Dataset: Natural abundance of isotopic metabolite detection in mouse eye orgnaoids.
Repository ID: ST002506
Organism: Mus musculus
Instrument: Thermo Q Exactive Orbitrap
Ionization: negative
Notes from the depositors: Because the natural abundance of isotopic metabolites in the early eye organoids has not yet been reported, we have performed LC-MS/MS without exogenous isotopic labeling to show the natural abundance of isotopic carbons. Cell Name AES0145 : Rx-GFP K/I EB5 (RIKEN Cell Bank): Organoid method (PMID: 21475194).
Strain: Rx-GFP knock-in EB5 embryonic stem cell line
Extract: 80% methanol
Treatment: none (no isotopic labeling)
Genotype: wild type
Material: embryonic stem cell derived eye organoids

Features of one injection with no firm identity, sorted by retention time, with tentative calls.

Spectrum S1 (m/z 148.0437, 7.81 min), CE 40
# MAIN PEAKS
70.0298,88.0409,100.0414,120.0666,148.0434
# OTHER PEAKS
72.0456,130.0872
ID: The ion is C5H10NO2S-.

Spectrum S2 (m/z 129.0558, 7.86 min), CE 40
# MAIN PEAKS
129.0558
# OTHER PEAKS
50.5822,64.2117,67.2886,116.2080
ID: Ion formula probably C6H9O3-. This scan alone may not settle the call.

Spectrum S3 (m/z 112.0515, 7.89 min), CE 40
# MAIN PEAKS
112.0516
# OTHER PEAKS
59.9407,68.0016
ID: Ion C4H6N3O-, likely [M-H]- of C4H7N3O; structure open. This scan alone may not settle the call.
Annotated peaks: 68.0016 = C2N2O-• | 112.0516 = precursor

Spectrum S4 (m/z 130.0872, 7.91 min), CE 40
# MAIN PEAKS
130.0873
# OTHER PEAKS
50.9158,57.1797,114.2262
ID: The ion is C6H12NO2-. This scan alone may not settle the call.

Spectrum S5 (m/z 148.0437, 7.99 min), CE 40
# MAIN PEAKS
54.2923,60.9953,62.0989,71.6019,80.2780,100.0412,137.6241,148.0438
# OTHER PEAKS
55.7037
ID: Ion formula probably C5H10NO2S-. This scan alone may not settle the call. Much of the strong signal is not assigned to this ion.

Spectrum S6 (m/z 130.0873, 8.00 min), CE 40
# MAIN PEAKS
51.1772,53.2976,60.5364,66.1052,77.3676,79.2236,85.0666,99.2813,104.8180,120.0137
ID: The ion is C6H12NO2-. This scan alone may not settle the call. Much of the strong signal is not assigned to this ion.

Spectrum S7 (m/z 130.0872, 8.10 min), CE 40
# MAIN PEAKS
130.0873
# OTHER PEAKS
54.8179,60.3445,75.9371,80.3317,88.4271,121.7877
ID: The ion is C6H12NO2-. This scan alone may not settle the call.

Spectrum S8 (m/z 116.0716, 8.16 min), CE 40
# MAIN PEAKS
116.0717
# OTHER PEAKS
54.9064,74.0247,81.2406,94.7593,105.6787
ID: The ion is C5H10NO2-. This scan alone may not settle the call.

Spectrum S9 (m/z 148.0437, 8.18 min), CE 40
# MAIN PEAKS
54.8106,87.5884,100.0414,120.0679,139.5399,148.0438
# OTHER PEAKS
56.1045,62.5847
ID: The ion is C5H10NO2S-. This scan alone may not settle the call.

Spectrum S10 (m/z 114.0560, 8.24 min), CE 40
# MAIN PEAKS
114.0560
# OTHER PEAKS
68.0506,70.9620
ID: The ion is C5H8NO2-. This scan alone may not settle the call.
Annotated peaks: 68.0506 = C4H6N- | 114.0560 = precursor

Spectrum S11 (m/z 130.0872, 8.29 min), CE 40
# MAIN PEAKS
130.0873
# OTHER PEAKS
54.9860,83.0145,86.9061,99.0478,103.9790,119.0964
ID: Ion formula probably C6H12NO2-.

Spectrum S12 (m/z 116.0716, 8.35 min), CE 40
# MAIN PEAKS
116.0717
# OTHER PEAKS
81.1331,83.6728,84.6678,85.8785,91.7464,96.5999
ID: The ion is C5H10NO2-. This scan alone may not settle the call.

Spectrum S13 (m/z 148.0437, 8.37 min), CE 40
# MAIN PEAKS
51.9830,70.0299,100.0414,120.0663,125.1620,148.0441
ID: Ion C5H10NO2S-, likely [M-H]- of C5H11NO2S; structure open.

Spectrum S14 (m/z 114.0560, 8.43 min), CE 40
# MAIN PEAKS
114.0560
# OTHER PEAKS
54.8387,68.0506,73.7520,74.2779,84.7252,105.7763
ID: The ion is C5H8NO2-. This scan alone may not settle the call.

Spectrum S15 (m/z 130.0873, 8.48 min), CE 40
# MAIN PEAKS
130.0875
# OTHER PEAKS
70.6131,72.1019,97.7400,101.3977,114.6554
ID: The ion is C6H12NO2-. This scan alone may not settle the call.

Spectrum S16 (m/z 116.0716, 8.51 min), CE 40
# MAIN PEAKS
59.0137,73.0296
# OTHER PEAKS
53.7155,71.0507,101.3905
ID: The ion is C5H10NO2-.
Annotated peaks: 59.0137 = C2H3O2- | 71.0507 = C4H7O- | 73.0296 = C3H5O2-

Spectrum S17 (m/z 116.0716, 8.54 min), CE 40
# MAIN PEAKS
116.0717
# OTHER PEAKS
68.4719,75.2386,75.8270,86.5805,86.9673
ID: The ion is C5H10NO2-. This scan alone may not settle the call.

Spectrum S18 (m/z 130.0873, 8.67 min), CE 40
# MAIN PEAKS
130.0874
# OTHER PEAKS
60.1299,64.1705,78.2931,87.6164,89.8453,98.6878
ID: The ion is C6H12NO2-. This scan alone may not settle the call.

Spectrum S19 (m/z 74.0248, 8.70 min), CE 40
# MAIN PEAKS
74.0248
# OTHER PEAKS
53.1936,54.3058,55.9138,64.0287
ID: Ion formula probably C2H4NO2-. Possibly formed in the source.

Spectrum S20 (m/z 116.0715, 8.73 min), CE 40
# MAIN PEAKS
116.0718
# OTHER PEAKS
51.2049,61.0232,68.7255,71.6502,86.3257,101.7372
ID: The ion is C5H10NO2-. This scan alone may not settle the call.

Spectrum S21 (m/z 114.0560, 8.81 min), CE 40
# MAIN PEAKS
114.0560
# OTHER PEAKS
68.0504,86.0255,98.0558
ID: The ion is C5H8NO2-. This scan alone may not settle the call.
Annotated peaks: 68.0504 = C4H6N- | 86.0255 = C3H4NO2- | 114.0560 = precursor

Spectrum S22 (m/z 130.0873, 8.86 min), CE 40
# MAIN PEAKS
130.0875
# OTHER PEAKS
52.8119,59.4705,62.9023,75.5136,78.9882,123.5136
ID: Ion formula probably C6H12NO2-. This scan alone may not settle the call.

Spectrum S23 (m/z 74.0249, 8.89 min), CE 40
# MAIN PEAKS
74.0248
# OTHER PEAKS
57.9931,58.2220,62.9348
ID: The ion is C2H4NO2-. Possibly formed in the source.

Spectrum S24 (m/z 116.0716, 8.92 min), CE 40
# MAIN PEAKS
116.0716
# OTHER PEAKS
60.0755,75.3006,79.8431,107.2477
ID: The ion is C5H10NO2-. This scan alone may not settle the call.

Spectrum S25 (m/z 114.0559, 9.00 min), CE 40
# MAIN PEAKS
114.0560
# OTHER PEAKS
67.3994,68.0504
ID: The ion is C5H8NO2-. This scan alone may not settle the call.
Annotated peaks: 68.0504 = C4H6N- | 114.0560 = precursor

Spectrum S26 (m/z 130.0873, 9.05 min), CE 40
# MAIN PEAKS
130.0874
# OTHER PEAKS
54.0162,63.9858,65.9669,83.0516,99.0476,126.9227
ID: Ion formula probably C6H12NO2-.

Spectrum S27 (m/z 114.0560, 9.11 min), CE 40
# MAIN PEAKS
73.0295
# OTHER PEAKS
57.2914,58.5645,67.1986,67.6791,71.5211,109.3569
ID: The ion is C5H8NO2-. This scan alone may not settle the call.
Annotated peaks: 73.0295 = C3H5O2-

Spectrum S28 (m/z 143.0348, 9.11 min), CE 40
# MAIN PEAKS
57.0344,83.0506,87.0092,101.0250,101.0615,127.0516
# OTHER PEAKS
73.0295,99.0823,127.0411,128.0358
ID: Ion C6H7O4-, likely [M-H]- of C6H8O4; structure open.
Annotated peaks: 57.0344 = C3H5O- | 73.0295 = C3H5O2- | 87.0092 = C3H3O3- | 101.0250 = C4H5O3-
Structure candidates for C6H8O4 [M-H]-, most likely first: Dimethyl fumarate, COC(=O)C=CC(=O)OC, p=0.35 | [(E)-2-acetyloxyethenyl] acetate, CC(=O)OC=COC(C)=O, p=0.06 | 2,3-dioxobutyl acetate, CC(=O)OCC(=O)C(C)=O, p=0.05 | 4-hydroxy-2-methyloxane-3,5-dione, CC1OCC(=O)C(O)C1=O, p=0.03 | something else, p=0.51

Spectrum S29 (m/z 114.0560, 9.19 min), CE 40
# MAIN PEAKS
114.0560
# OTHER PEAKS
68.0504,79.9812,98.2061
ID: The ion is C5H8NO2-. This scan alone may not settle the call.

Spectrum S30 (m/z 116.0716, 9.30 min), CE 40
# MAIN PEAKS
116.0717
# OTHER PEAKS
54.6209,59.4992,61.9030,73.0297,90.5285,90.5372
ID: The ion is C5H10NO2-. This scan alone may not settle the call.

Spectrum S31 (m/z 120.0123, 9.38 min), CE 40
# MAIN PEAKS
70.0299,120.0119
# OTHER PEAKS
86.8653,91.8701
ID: Ion C3H6NO2S-, likely [M-H]- of C3H7NO2S; structure open.
Annotated peaks: 70.0299 = C3H4NO- | 120.0119 = precursor

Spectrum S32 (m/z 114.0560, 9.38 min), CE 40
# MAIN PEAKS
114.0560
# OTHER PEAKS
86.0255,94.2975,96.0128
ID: The ion is C5H8NO2-. This scan alone may not settle the call.

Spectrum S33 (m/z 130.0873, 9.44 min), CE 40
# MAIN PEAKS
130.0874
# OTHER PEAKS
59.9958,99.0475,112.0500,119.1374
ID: The ion is C6H12NO2-.

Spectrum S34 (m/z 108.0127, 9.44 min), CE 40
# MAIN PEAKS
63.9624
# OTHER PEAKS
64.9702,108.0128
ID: Likely Hypotaurine, NCCS(=O)O (C2H7NO2S, [M-H]-).
Annotated peaks: 64.9702 = HO2S- | 108.0128 = precursor
Structure candidates for C2H7NO2S [M-H]-, most likely first: Hypotaurine, NCCS(=O)O, p=0.72 | [methyl(sulfino)amino]methane, CN(C)S(=O)O, p=0.13 | CCN[SH](=O)=O, p=0.03 | something else, p=0.12
